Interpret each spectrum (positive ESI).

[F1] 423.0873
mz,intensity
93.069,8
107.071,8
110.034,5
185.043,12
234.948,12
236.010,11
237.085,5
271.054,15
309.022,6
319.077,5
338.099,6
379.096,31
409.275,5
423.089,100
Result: Tentative composition C17H20NaO11+. A better scan would help confirm this. RT 148 s.
Annotated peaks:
  93.069 C7H9+
  107.071 C4H11O3+
  271.054 C13H12NaO5+
  379.096 C16H20NaO9+
  423.089 C17H20NaO11+ precursor

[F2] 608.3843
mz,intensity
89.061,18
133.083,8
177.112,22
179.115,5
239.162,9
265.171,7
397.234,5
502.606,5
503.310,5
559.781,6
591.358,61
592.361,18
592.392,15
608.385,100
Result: [M+NH4]+ of C26H54O14, probably HO-PEG13-OH, OCCOCCOCCOCCOCCOCCOCCOCCOCCOCCOCCOCCOCCO. A better scan would help confirm this. RT 152 s.
Annotated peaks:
  89.061 C4H9O2+
  239.162 C14H23O3+
  591.358 C26H55O14+
  608.385 C26H58NO14+ precursor
Possible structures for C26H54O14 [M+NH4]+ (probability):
  HO-PEG13-OH, OCCOCCOCCOCCOCCOCCOCCOCCOCCOCCOCCOCCOCCO 0.80
  other 0.20

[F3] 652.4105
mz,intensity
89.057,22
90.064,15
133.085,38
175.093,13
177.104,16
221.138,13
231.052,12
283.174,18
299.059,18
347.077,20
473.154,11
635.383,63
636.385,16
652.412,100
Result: Likely HO-PEG14-OH, OCCOCCOCCOCCOCCOCCOCCOCCOCCOCCOCCOCCOCCOCCO or a close isomer (C28H58O15, [M+NH4]+). RT 159 s.

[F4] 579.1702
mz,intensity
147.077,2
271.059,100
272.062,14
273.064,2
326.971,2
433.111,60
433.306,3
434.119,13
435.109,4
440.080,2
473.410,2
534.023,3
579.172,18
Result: [M+H]+ of C27H30O14; a weak lead is Isorhoifolin, CC1OC(OCC2OC(Oc3cc(O)c4c(=O)cc(-c5ccc(O)cc5)oc4c3)C(O)C(O)C2O)C(O)C(O)C1O or something close to it. RT 161 s.
Annotated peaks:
  271.059 C15H11O5+
  433.111 C21H21O10+
  579.172 C27H31O14+ precursor
Possible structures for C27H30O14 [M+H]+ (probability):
  Isorhoifolin, CC1OC(OCC2OC(Oc3cc(O)c4c(=O)cc(-c5ccc(O)cc5)oc4c3)C(O)C(O)C2O)C(O)C(O)C1O 0.66
  other 0.34

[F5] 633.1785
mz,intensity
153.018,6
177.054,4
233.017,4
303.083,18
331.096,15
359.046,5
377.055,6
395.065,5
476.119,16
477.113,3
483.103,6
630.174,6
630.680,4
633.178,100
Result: Tentative composition C28H34NaO15+. RT 167 s.
Annotated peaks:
  153.018 C7H5O4+
  177.054 C10H9O3+
  359.046 C10H15O14+
  477.113 C26H21O9+
  633.178 C28H34NaO15+ precursor
Possible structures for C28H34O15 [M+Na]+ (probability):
  Hesperidin, COc1ccc(C2CC(=O)c3c(O)cc(OC4OC(COC5OC(C)C(O)C(O)C5O)C(O)C(O)C4O)cc3O2)cc1O 0.08
  Clematin, COc1cc(C2CC(=O)c3c(O)cc(OC4OC(COC5OC(C)C(O)C(O)C5O)C(O)C(O)C4O)cc3O2)ccc1O 0.03
  other 0.89

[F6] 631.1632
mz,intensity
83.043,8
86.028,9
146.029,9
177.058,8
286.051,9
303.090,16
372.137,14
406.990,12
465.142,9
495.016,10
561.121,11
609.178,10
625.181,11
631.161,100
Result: C28H32NaO15+; most likely C28H32O15 as [M+Na]+. No structure assigned. A better scan would help confirm this. RT 169 s.
Annotated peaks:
  303.090 C9H19O11+
  465.142 C22H25O11+
  631.161 C28H32NaO15+ precursor
Possible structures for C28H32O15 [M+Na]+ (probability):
  COc1ccc(-c2oc3cc(OC4OC(CO)C(O)C(O)C4OC4OC(C)C(O)C(O)C4O)cc(O)c3c(=O)c2O)cc1 0.27
  CC1OC(Oc2cc(O)c3c(c2O)CC(c2ccc(O)cc2)=C(O)C3=O)C(O)C(OC2OC(CO)C(O)C(O)C2O)C1O 0.03
  Diosmin, COc1ccc(-c2cc(=O)c3c(O)cc(OC4OC(COC5OC(C)C(O)C(O)C5O)C(O)C(O)C4O)cc3o2)cc1O 0.03
  other 0.67

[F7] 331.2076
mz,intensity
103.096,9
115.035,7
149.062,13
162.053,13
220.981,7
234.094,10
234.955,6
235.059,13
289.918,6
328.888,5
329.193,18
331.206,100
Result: Tentative composition C15H32NaO6+. Another ion of the same compound would help confirm this. RT 183 s.

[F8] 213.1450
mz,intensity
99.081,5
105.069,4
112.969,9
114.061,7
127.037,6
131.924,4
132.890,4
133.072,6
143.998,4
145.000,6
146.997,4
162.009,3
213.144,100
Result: Composition C10H22NaO3+; not identified further. Another ion of the same compound would help confirm this. RT 231 s.

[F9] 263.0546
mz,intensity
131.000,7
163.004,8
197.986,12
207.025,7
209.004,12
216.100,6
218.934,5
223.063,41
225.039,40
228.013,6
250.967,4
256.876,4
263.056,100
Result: Likely siloxane background ion. A better scan would help confirm this. RT 286 s.

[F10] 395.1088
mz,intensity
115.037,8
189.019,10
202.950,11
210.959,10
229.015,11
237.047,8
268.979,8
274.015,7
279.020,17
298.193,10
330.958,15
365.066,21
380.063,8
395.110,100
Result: Tentative composition C20H20NaO7+. A better scan would help confirm this. RT 293 s.

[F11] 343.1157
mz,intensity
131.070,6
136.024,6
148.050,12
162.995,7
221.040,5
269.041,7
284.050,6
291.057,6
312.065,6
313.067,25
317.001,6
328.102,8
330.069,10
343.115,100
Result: Composition C19H19O6+; not identified further. A better scan would help confirm this. RT 295 s.

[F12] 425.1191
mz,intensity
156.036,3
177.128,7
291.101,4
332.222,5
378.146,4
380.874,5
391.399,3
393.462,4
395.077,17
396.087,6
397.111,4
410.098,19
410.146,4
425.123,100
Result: Composition C21H22NaO8+; not identified further. A better scan would help confirm this. RT 316 s.

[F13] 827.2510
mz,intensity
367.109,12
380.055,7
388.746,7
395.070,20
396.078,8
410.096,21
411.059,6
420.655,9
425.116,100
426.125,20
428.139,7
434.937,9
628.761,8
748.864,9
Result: [2M+Na]+ of C21H22O8; a weak lead is Nobiletin, COc1ccc(-c2cc(=O)c3c(OC)c(OC)c(OC)c(OC)c3o2)cc1OC or something close to it. Class: Flavonoids. Another ion of the same compound would help confirm this. RT 316 s.

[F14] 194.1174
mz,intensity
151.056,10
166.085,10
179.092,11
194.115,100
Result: Tentatively Ethyl 4-(dimethylamino)benzoate, CCOC(=O)c1ccc(N(C)C)cc1 (C11H15NO2, [M+H]+). RT 331 s.
Annotated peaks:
  166.085 C9H12NO2+
  194.115 C11H16NO2+ precursor
Possible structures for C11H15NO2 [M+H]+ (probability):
  Ethyl 4-(dimethylamino)benzoate, CCOC(=O)c1ccc(N(C)C)cc1 0.52
  5,7-dimethoxy-1,2,3,4-tetrahydroquinoline, COc1cc2c(c(OC)c1)CCCN2 0.06
  5,8-dimethoxy-1,2,3,4-tetrahydroquinoline, COc1ccc(OC)c2c1CCCN2 0.05
  other 0.37

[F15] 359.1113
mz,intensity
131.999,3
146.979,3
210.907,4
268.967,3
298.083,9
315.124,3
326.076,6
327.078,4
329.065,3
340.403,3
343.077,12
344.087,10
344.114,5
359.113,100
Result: C19H19O7+; most likely C19H18O7 as [M+H]+. No structure assigned. Class: Flavonoids. RT 337 s.
Annotated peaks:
  315.124 C18H19O5+
  329.065 C17H13O7+
  343.077 C18H15O7+
  359.113 C19H19O7+ precursor
Possible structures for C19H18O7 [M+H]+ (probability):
  COc1cc(OC)c2c(=O)c(O)c(-c3ccc(OC)c(OC)c3)oc2c1 0.30
  COc1cc(-c2cc(=O)c3c(O)cc(O)c(C)c3o2)cc(OC)c1OC 0.04
  COc1cc(-c2cc(=O)c3c(OC)c(OC)ccc3o2)cc(OC)c1O 0.03
  other 0.63

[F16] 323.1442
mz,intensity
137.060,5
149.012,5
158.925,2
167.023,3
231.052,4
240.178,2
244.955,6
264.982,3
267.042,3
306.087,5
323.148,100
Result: Composition C15H24NaO6+; not identified further. Another ion of the same compound would help confirm this. RT 340 s.

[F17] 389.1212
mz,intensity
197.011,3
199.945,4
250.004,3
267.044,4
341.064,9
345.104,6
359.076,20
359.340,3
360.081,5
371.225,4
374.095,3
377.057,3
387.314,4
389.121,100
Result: Tentative composition C20H21O8+. RT 362 s.

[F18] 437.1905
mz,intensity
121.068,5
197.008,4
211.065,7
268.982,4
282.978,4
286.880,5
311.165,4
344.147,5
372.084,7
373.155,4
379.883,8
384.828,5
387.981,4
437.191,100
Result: Tentative composition C24H30NaO6+. A better scan would help confirm this. RT 366 s.

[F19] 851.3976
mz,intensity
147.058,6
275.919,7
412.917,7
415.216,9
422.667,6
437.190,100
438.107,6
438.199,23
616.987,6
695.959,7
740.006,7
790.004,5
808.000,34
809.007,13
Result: Tentative composition C48H60NaO12+. A better scan would help confirm this. RT 368 s.
Annotated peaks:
  415.216 C17H35O11+

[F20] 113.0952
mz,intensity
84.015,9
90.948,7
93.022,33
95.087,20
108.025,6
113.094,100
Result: Tentative composition C7H13O+. A better scan would help confirm this. RT 372 s.

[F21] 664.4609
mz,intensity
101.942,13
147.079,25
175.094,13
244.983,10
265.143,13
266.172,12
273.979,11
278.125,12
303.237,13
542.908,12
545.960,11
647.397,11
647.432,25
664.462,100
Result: Composition C34H66NO11+; not identified further. A better scan would help confirm this. RT 405 s.

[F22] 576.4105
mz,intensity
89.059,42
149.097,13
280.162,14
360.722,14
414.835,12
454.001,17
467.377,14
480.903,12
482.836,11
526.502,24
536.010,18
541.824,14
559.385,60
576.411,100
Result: Precursor loses NH3 to 559.385. Low-mass fragments fit 89.059 C4H9O2+. Commonly read as 89.059 (polyethylene glycol unit), though other structures fit. RT 406 s.

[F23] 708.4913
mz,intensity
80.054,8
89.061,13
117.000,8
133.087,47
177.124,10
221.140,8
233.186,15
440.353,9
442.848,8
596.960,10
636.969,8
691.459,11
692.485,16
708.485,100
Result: Composition C36H70NO12+; not identified further. A better scan would help confirm this. RT 408 s.

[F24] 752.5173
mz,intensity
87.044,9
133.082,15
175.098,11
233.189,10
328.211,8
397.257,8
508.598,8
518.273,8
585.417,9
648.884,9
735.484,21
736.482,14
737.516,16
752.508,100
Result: Precursor loses NH3 to 735.484. Low-mass fragments fit 87.044 C4H7O2+. RT 409 s.

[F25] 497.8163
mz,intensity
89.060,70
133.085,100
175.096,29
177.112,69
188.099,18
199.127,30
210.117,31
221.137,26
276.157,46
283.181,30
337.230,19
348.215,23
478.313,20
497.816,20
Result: Low-mass fragments fit 89.060 C4H9O2+. Commonly read as 89.060 (polyethylene glycol unit), though other structures fit. RT 412 s.

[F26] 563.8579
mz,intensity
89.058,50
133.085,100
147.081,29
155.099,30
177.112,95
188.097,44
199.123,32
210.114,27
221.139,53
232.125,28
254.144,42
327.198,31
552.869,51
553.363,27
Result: Low-mass fragments fit 89.058 C4H9O2+. Commonly read as 89.058 (polyethylene glycol unit), though other structures fit. RT 413 s.

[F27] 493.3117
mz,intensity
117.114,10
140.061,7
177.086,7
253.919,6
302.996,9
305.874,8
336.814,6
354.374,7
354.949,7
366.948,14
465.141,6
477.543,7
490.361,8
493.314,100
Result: Tentative composition C26H46NaO7+. Another ion of the same compound would help confirm this. RT 427 s.

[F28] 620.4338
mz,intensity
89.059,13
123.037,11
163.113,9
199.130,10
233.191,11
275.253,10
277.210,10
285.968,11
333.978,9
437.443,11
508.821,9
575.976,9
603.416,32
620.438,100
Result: Tentative composition C32H62NO10+. A better scan would help confirm this. RT 430 s.

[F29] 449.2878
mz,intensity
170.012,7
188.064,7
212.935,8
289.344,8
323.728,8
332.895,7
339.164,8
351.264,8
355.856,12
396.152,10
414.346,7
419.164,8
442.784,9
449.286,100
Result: Composition C24H42NaO6+; not identified further. Another ion of the same compound would help confirm this. RT 434 s.

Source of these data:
Organism: Citrus sinensis
Instrument: maXis 4G
Study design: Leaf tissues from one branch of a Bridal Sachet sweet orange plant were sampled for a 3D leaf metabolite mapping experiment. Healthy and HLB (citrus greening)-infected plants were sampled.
Material: leaf
Extract: ethanol (100%)
Dataset: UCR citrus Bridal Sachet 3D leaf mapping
Tags: citrus, orange, HLB, greening, leaf
